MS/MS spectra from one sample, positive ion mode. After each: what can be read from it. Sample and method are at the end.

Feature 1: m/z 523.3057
83.0873;5,
85.0283;27 C4H5O2+,
95.0842;5,
126.0222;30 C2H8NO3S+,
144.1029;14,
162.1146;5,
167.1080;5,
201.1665;6 C12H25S+,
209.1923;6,
237.1852;20 C15H25O2+,
311.2250;18 C21H29NO+•,
321.2095;16 C16H33O4S+,
359.1373;5,
362.2036;6,
397.3108;5,
398.2914;85,
399.2983;12,
447.2458;6,
523.3029;100 precursor
Assignment: C24H47N2O8S+; most likely C24H46N2O8S as [M+H]+. No structure assigned. Confidence 0.92. Elutes at 4.4 min.
Structure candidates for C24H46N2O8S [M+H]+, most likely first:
  22% C[N+](C)(C)CC(CC(=O)[O-])OC(=O)CCCCCCCCCCCCCC(=O)NCCS(=O)(=O)O (in silico)
  78% none of these

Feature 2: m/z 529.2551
110.0710;4,
126.0243;7,
129.0709;4,
144.1001;8,
148.0034;100,
209.1333;4 C11H22NaS+,
242.1479;4,
260.1605;8,
333.2211;6,
335.2393;8 C21H35OS+,
344.1828;6,
345.1681;25,
346.1683;10 C16H28NO5S+,
368.1530;17,
372.2187;5,
400.1760;9 C17H31NNaO6S+,
401.1756;7,
470.1825;33 C20H33NNaO8S+ loss of C3H9N,
471.1839;10,
472.1854;4,
529.2549;54 precursor
Assignment: Tentative composition C23H42N2NaO8S+. Confidence 0.65. Elutes at 4.1 min.

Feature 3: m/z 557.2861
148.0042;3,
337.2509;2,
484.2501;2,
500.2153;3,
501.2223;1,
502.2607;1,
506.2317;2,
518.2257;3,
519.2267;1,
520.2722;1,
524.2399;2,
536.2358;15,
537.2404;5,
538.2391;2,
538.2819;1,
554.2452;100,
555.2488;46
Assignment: Tentative composition C25H46N2NaO8S+. Another ion of the same compound would help confirm this. Some main peaks are unassigned, so the spectrum may be mixed. Elutes at 4.6 min.

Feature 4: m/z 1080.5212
96.0432;1,
126.0545;11 C6H8NO2+,
138.0546;5 C7H8NO2+,
144.0659;8 C6H10NO3+,
145.0685;1,
163.0599;2,
168.0658;4,
186.0762;22 C8H12NO4+,
187.0768;2,
189.0876;1,
204.0860;100 C8H14NO5+,
205.0893;6,
355.2591;2,
356.2584;1,
366.1390;5 C14H24NO10+,
367.1435;2,
373.2757;6,
374.2783;3,
391.2842;12 C24H39O4+,
392.2854;2,
528.1925;2
Assignment: Tentative composition C50H82NO24+. Confidence 0.70. Elutes at 4.6 min.

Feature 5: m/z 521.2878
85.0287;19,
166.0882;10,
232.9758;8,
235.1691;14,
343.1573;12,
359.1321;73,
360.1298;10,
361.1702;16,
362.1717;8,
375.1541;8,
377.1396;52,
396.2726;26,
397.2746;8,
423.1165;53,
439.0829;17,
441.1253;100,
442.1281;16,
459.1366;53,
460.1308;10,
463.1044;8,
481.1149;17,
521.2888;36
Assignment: Fragments with one fitting formula: 85.0287 C4H5O2+. Elutes at 4.3 min.

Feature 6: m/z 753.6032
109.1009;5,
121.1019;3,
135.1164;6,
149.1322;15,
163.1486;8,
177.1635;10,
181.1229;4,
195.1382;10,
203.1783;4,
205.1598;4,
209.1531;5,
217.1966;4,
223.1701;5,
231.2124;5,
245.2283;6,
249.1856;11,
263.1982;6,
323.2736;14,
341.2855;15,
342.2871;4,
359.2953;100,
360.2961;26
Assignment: Composition C48H81O6+; not identified further. Elutes at 7.0 min.

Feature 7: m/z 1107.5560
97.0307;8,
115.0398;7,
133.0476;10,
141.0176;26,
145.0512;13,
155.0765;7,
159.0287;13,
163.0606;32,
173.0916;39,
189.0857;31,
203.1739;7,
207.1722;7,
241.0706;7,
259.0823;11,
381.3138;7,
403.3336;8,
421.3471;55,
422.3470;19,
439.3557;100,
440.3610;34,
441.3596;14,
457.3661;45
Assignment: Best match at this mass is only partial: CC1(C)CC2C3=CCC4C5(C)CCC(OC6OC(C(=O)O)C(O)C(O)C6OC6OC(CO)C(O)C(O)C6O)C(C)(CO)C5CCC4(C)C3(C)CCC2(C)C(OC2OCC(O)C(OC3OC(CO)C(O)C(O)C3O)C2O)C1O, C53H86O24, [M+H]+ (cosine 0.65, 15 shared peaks). Fragments with one fitting formula: 173.0916 C7H13N2O3+, 159.0287 C6H7O5+. Elutes at 4.0 min.

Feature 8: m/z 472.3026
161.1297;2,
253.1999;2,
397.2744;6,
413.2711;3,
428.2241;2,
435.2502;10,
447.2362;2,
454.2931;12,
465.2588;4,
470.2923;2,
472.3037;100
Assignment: Tentatively glycodeoxycholic acid, CC(CCC(=O)NCC(=O)O)C1CCC2C3CCC4CC(O)CCC4(C)C3CC(O)C12C or a related isomer (C26H43NO5, [M+Na]+). Elutes at 5.5 min.

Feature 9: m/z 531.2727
126.0222;11 C2H8NO3S+,
143.0853;10 C11H11+,
144.1016;6 C7H14NO2+,
145.1055;10,
148.0034;100,
164.9219;6,
209.0427;7,
262.1777;13 C14H25NNaO2+,
306.2051;6,
335.2389;8 C21H35OS+,
346.2045;14 C17H32NO4S+,
347.1787;18 C13H28N2NaO7+,
348.1879;6,
370.1591;15,
371.1680;6 C16H28NaO8+,
402.1873;8,
405.2818;6,
406.2594;16,
472.1989;31,
478.2520;6,
487.1717;6,
531.2720;80 precursor
Assignment: C23H44N2NaO8S+; most likely C23H44N2O8S as [M+Na]+. No structure assigned. Confidence 0.84. Elutes at 4.2 min.
Structure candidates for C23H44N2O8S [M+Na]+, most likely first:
  20% C[N+](C)(C)CC(CC(=O)[O-])OC(=O)CCCCCCCCCCCCC(=O)NCCS(=O)(=O)O (in silico)
  80% none of these

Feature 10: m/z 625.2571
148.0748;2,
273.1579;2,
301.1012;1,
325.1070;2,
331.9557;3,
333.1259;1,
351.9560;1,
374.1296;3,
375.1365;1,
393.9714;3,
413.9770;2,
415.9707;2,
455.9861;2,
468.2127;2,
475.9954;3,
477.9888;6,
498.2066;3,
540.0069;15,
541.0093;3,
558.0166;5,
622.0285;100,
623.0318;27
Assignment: Tentative composition C36H37N2O8+. Some main peaks are unassigned, so the spectrum may be mixed. Elutes at 4.9 min.

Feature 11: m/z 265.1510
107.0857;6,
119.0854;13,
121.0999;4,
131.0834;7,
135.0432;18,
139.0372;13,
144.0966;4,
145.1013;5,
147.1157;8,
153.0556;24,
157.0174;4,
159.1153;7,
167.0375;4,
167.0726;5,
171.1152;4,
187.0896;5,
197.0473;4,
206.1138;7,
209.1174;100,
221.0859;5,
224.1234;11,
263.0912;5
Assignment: Fragments with one fitting formula: 107.0857 C8H11+. Elutes at 5.5 min.

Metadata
Species: Acinonyx jubatus
Mass spectrometer: maXis
Material: feces
Treatment: diet change to new meat diet
Method: C18 positive ESI maXis
Time: DAY 18
Health: healthy
Study: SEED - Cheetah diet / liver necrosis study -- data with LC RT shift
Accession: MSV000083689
